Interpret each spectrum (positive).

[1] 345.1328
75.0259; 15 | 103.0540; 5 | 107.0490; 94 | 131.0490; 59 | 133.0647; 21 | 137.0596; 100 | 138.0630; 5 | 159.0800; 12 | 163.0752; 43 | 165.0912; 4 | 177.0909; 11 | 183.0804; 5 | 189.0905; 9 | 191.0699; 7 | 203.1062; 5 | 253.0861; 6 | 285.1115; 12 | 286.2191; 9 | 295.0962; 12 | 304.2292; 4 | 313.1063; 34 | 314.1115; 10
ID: Likely formula C19H20O6 ([M+H]+, ion C19H21O6+). Confidence 0.86. tR 546 s.
Fragment ions: m/z 103.0540 C8H7+ | m/z 107.0490 C7H7O+ | m/z 131.0490 C9H7O+ | m/z 133.0647 C9H9O+ | m/z 137.0596 C8H9O2+ | m/z 159.0800 C11H11O+ (loss of C8H10O5) | m/z 163.0752 C10H11O2+ (loss of C9H10O4) | m/z 165.0912 C10H13O2+ (loss of C9H8O4) | m/z 177.0909 C11H13O2+ (loss of C8H8O4) | m/z 183.0804 C13H11O+ (loss of C6H10O5) | m/z 189.0905 C12H13O2+ (loss of C7H8O4) | m/z 191.0699 C11H11O3+ (loss of C8H10O3) | m/z 203.1062 C13H15O2+ (loss of C6H6O4) | m/z 253.0861 C16H13O3+ (loss of C3H8O3) | m/z 285.1115 C17H17O4+ (loss of C2H4O2) | m/z 295.0962 C18H15O4+ (loss of CH6O2) | m/z 313.1063 C18H17O5+ (loss of CH4O)

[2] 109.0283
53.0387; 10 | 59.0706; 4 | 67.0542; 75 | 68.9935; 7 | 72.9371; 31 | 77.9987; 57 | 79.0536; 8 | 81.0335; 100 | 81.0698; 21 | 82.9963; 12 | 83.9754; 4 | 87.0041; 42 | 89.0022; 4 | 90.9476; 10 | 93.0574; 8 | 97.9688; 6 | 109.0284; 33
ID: Ion formula C6H5O2+; adduct and structure open. May be an in-source fragment. tR 540 s.

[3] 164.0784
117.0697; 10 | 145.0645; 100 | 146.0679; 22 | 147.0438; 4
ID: Tentative composition C10H11O2+. The selected precursor is its M+1 isotope peak. Confidence 0.65. tR 533 s.

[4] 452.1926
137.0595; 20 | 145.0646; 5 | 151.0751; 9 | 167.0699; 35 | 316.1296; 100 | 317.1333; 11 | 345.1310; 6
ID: Fragments with one fitting formula: 151.0751 C9H11O2+, 137.0595 C8H9O2+. tR 540 s.

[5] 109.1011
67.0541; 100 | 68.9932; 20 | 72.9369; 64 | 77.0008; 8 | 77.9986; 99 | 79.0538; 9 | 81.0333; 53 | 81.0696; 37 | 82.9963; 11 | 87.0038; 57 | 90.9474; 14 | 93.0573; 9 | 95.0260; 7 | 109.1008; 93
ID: Tentative composition C8H13+. May be an in-source fragment. tR 533 s.

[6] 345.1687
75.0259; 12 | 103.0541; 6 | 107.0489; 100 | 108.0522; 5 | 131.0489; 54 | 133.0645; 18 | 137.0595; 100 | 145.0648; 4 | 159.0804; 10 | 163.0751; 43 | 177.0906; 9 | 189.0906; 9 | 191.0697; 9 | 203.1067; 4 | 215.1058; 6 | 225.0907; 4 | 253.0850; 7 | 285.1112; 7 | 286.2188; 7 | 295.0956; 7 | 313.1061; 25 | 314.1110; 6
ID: Tentatively COc1cc(CCC(O)CC(=O)CCc2ccc(O)cc2)ccc1O (C20H24O5, [M+H]+). Class: Diarylheptanoids. Confidence 0.51. tR 546 s.
Fragment ions: m/z 103.0541 C8H7+ | m/z 107.0489 C7H7O+ | m/z 131.0489 C9H7O+ | m/z 133.0645 C9H9O+ | m/z 137.0595 C8H9O2+ | m/z 145.0648 C10H9O+ | m/z 159.0804 C11H11O+ (loss of C9H14O4) | m/z 163.0751 C10H11O2+ (loss of C10H14O3) | m/z 177.0906 C11H13O2+ (loss of C9H12O3) | m/z 189.0906 C12H13O2+ (loss of C8H12O3) | m/z 191.0697 C11H11O3+ (loss of C9H14O2) | m/z 203.1067 C13H15O2+ (loss of C7H10O3) | m/z 215.1058 C14H15O2+ (loss of C6H10O3) | m/z 225.0907 C15H13O2+ (loss of C5H12O3) | m/z 285.1112 C17H17O4+ (loss of C3H8O)
Candidates for C20H24O5 [M+H]+, with the chance of each: 0.51 COc1cc(CCC(O)CC(=O)CCc2ccc(O)cc2)ccc1O | 0.49 something else

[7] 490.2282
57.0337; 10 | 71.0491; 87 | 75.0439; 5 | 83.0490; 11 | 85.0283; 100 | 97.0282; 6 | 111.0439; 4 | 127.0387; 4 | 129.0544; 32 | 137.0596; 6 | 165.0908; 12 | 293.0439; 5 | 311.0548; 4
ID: Tentatively Eugenol rutinoside, C=CCc1ccc(OC2OC(COC3OC(C)C(O)C(O)C3O)C(O)C(O)C2O)c(OC)c1 or a related isomer (C22H32O11, [M+NH4]+). Confidence 0.52. tR 535 s.
Fragment ions: m/z 57.0337 C3H5O+ | m/z 71.0491 C4H7O+ | m/z 75.0439 C3H7O2+ | m/z 83.0490 C5H7O+ | m/z 85.0283 C4H5O2+ | m/z 97.0282 C5H5O2+ | m/z 111.0439 C6H7O2+ | m/z 127.0387 C6H7O3+ | m/z 129.0544 C6H9O3+ | m/z 137.0596 C8H9O2+ | m/z 165.0908 C10H13O2+
Candidates for C22H32O11 [M+NH4]+, with the chance of each: 0.35 Eugenol rutinoside, C=CCc1ccc(OC2OC(COC3OC(C)C(O)C(O)C3O)C(O)C(O)C2O)c(OC)c1 | 0.65 something else

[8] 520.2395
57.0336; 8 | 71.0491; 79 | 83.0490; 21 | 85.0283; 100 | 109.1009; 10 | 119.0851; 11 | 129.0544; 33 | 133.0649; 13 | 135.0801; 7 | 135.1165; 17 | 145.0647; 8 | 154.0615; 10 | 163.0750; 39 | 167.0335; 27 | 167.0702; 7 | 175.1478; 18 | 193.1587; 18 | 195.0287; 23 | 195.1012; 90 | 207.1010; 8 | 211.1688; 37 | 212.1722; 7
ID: Tentatively C=CCc1cc(OC)c(OC2OC(COC3OC(C)C(O)C(O)C3O)C(O)C(O)C2O)c(OC)c1 or a related isomer (C23H34O12, [M+NH4]+). Class: Organooxygen compounds. Confidence 0.51. tR 534 s.
Fragment ions: m/z 57.0336 C3H5O+ | m/z 71.0491 C4H7O+ | m/z 83.0490 C5H7O+ | m/z 85.0283 C4H5O2+ | m/z 109.1009 C8H13+ | m/z 119.0851 C9H11+ | m/z 129.0544 C6H9O3+ | m/z 133.0649 C9H9O+ | m/z 135.0801 C9H11O+ | m/z 135.1165 C10H15+ | m/z 145.0647 C10H9O+ | m/z 163.0750 C10H11O2+ | m/z 167.0335 C8H7O4+ | m/z 167.0702 C9H11O3+ | m/z 175.1478 C13H19+ | m/z 193.1587 C13H21O+ | m/z 195.0287 C9H7O5+ | m/z 195.1012 C11H15O3+ | m/z 207.1010 C12H15O3+ | m/z 211.1688 C13H23O2+
Candidates for C23H34O12 [M+NH4]+, with the chance of each: 0.38 C=CCc1cc(OC)c(OC2OC(COC3OC(C)C(O)C(O)C3O)C(O)C(O)C2O)c(OC)c1 | 0.62 something else

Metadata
Listed for the study as a whole: Aspergillaceae sp., Meruliaceae sp.
MS platform: Q Exactive Plus
This injection: material: unwetted wood shavings; extract: 50/50 methanol/water
Data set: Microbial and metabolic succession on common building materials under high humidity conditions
